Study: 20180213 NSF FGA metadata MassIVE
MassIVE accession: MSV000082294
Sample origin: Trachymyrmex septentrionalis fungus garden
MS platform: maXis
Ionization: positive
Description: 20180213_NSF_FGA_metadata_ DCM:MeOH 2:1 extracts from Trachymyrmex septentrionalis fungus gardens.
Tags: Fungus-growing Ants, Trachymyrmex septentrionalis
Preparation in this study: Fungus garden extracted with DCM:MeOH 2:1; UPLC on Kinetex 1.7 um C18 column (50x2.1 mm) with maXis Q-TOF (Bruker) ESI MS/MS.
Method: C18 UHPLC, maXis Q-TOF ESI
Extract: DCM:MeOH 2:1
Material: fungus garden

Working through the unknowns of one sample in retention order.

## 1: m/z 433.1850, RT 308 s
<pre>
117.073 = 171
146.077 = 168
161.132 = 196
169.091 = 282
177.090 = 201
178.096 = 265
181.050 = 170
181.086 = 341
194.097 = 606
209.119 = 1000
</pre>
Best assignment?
Low-mass fragments fit 161.132 C12H17+.

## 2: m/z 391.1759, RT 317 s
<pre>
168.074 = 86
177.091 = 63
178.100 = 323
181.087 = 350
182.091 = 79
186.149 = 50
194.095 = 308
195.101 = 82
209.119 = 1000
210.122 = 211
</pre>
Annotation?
Best ion formula, uncertain: C21H27O7+. Another ion of the same compound would help confirm this.

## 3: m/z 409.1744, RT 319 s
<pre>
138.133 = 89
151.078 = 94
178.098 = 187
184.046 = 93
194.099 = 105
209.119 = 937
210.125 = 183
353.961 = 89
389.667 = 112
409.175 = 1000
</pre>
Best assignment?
Not annotated.

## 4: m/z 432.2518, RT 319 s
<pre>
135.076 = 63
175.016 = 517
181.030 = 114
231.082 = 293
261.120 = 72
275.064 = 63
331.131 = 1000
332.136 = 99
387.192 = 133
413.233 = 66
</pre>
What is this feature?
Losses from the precursor: C2H7N to 387.192.

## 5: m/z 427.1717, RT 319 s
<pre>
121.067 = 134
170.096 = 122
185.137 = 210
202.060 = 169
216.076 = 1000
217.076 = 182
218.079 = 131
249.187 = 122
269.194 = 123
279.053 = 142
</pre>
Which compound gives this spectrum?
Likely formula C22H28O7 ([M+Na]+, ion C22H28NaO7+).

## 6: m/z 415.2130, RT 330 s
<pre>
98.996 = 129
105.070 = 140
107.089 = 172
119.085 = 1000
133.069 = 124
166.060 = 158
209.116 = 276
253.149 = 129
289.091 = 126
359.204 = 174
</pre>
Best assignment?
Best ion formula, uncertain: C24H31O6+.

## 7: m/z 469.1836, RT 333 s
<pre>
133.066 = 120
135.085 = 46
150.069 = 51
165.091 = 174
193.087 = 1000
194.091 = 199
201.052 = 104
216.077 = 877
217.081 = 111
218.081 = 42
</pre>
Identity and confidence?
Likely formula C24H30O8 ([M+Na]+, ion C24H30NaO8+).

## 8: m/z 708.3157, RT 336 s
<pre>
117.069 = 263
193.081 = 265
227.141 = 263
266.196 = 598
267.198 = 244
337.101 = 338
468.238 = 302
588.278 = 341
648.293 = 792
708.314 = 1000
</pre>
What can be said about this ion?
Losses from the precursor: C2H4O2 to 648.293.

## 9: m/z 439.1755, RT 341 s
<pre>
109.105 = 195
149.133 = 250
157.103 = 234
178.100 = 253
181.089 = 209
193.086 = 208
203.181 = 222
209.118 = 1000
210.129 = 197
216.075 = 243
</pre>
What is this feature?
Low-mass fragments fit 149.133 C11H17+.

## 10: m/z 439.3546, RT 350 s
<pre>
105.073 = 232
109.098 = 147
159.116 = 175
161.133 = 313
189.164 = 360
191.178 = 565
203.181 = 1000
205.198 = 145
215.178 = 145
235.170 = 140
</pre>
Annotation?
Ion formula C30H47O2+; adduct and structure open.

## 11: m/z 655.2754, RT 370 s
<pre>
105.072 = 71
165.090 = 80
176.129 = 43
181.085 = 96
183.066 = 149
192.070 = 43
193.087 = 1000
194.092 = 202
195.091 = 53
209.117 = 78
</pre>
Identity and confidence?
Best ion formula, uncertain: C36H39N4O8+.
Peaks:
  209.117 = C12H17O3+
  193.087 = C11H13O3+
  183.066 = C10H7N4+
  181.085 = C10H13O3+
  176.129 = C8H18NO3+
  165.090 = C10H13O2+

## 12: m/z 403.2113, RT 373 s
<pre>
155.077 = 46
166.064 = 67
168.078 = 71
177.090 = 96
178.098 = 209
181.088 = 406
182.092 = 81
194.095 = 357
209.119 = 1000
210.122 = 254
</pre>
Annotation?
Ion formula C23H31O6+; adduct and structure open. Another ion of the same compound would help confirm this. Much of the strong signal is not assigned to this ion.

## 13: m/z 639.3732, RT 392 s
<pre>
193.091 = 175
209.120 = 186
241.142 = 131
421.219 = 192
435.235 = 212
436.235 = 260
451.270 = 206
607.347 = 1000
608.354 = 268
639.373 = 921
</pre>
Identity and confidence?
Losses from the precursor: CH4O to 607.347.

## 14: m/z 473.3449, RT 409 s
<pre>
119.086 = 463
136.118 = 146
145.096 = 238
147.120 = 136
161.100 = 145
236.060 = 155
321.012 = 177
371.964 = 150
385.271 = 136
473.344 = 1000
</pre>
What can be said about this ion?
Low-mass fragments fit 119.086 C9H11+.

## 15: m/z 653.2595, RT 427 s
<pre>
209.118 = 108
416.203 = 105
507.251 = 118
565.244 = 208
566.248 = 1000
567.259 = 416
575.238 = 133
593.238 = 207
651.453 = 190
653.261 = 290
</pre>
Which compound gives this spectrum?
Losses from the precursor: C2H4O2 to 593.238, C3H2O3 to 567.259.

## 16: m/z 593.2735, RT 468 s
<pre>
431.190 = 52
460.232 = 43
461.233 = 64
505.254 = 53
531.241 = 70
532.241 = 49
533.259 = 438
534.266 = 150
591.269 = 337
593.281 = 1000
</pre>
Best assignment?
Losses from the precursor: C5H8O4 to 461.233.

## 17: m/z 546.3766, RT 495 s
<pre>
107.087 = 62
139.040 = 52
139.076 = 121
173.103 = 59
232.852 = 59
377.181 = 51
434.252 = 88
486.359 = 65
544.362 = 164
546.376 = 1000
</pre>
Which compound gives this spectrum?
Low-mass fragments fit 107.087 C8H11+.

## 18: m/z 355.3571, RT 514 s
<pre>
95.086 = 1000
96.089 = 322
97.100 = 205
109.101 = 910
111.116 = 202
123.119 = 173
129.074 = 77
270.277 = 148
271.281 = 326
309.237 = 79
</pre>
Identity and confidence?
Likely formula C23H46O2 ([M+H]+, ion C23H47O2+).
Structure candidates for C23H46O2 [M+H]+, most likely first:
  0.16 Tricosanoate, CCCCCCCCCCCCCCCCCCCCCCC(=O)O
  0.84 not listed
Peaks:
  111.116 = C8H15+
  109.101 = C8H13+
  97.100 = C7H13+
  95.086 = C7H11+

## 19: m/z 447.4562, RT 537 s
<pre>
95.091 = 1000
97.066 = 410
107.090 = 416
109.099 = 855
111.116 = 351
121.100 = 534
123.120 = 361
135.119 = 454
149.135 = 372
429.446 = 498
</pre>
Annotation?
Losses from the precursor: H2O to 429.446. Low-mass fragments fit 111.116 C8H15+.

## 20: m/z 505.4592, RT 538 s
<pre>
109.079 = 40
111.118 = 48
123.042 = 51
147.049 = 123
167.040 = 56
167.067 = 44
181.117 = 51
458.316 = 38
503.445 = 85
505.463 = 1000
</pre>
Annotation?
No annotation.

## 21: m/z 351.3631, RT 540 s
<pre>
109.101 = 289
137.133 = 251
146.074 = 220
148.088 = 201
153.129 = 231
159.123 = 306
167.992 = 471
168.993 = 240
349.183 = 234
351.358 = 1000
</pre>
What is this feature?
Low-mass fragments fit 137.133 C10H17+, 109.101 C8H13+.

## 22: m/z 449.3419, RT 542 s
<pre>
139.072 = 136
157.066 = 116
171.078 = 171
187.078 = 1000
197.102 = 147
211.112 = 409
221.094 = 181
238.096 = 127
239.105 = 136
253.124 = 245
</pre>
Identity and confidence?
Unassigned.

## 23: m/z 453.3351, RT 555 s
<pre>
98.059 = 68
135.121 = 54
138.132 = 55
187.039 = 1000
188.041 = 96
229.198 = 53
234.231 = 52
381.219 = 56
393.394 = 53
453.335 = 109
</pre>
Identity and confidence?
Best ion formula, uncertain: C30H45O3+.
Peaks:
  453.335 = C30H45O3+ precursor
  187.039 = C11H7O3+

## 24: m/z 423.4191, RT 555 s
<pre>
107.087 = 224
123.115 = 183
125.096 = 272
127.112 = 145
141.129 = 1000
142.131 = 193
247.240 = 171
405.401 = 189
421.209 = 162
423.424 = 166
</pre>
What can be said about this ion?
Low-mass fragments fit 127.112 C8H15O+.

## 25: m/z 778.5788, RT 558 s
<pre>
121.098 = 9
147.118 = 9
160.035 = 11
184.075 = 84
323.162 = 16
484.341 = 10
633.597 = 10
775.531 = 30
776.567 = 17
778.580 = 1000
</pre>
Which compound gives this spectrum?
Low-mass fragments fit 147.118 C11H15+.

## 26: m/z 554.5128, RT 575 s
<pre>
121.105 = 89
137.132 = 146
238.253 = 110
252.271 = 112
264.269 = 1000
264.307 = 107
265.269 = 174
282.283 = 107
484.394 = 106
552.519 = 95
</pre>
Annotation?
Likely the lipid Cer 34:1;O3 (C34H67NO4, [M+H]+).
Peaks:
  264.269 = C18H34N+
  238.253 = C16H32N+
  137.132 = C10H17+

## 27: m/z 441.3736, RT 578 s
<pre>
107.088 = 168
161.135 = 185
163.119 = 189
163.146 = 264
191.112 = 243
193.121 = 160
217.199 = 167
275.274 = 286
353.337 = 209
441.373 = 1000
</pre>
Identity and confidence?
Best ion formula, uncertain: C30H49O2+. Much of the strong signal is not assigned to this ion.

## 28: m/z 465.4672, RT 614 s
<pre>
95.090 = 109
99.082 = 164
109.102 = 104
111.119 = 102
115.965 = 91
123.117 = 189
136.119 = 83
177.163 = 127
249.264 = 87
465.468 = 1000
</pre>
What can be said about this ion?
Low-mass fragments fit 123.117 C9H15+, 109.102 C8H13+.

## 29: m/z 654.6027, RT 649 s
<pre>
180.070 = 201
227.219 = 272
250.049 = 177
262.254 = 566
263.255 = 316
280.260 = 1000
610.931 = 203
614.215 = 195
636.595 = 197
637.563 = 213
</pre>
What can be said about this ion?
Tentatively the lipid Cer 40:1;O4 (C40H79NO5, [M+H]+). Much of the strong signal is not assigned to this ion.

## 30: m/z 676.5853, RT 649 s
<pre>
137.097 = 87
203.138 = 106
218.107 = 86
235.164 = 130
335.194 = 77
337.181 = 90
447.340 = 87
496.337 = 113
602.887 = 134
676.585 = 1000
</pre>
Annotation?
Best ion formula, uncertain: C40H79NNaO5+. Another ion of the same compound would help confirm this.
